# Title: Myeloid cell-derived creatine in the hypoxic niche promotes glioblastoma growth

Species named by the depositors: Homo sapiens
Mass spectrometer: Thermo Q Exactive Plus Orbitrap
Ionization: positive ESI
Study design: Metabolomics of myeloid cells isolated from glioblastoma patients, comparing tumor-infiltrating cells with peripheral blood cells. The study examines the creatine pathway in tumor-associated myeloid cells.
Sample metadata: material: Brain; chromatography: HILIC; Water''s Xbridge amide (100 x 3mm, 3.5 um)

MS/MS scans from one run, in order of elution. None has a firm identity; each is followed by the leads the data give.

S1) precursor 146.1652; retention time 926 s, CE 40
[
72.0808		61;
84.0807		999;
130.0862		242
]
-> Best structure, with high confidence: spermidine, NCCCCNCCCN (C7H19N3, [M+H]+). Much of the strong signal is not assigned to this ion.

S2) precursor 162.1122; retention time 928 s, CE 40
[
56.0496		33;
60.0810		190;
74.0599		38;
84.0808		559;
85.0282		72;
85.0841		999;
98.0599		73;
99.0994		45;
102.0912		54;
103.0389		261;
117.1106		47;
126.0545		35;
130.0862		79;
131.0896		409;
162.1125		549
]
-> Tentative composition C7H16NO3+. This spectrum alone may not be enough to confirm it.

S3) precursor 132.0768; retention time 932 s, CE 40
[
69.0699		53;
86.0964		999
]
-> The ion is C4H10N3O2+. This ion alone may not settle the call. Much of the strong signal is not assigned to this ion. The spectrum may be mixed.

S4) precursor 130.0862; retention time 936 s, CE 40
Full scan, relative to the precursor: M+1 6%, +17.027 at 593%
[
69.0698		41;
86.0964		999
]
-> The ion is C6H12NO2+.
Peak assignments: 86.0964: C5H12N+ | 69.0698: C5H9+

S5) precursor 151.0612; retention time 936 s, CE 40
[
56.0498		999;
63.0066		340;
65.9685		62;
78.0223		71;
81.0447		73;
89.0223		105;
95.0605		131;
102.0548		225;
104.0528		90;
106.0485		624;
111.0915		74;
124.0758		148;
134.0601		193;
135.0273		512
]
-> Tentative composition C6H7N4O+. This spectrum alone may not be enough to confirm it. Much of the strong signal is not assigned to this ion.

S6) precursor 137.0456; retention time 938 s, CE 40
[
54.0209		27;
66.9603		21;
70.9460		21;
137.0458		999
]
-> Tentative composition C5H5N4O+. The spectrum may be mixed.

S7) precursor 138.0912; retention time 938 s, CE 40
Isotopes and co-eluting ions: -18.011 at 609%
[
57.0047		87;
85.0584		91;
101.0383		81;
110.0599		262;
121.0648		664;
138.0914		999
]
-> C8H12NO+; most likely C8H11NO as [M+H]+. No structure assigned.
Peak assignments: 138.0914: C8H12NO+ precursor | 121.0648: C8H9O+ | 110.0599: C6H8NO+
Possible structures for C8H11NO [M+H]+ (probability): Tyramine, NCCc1ccc(O)cc1 (30%) | not listed (70%)

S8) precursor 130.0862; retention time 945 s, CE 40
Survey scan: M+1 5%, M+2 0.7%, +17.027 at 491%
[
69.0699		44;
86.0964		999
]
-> The ion is C6H12NO2+.
Peak assignments: 86.0964: C5H12N+ | 69.0699: C5H9+
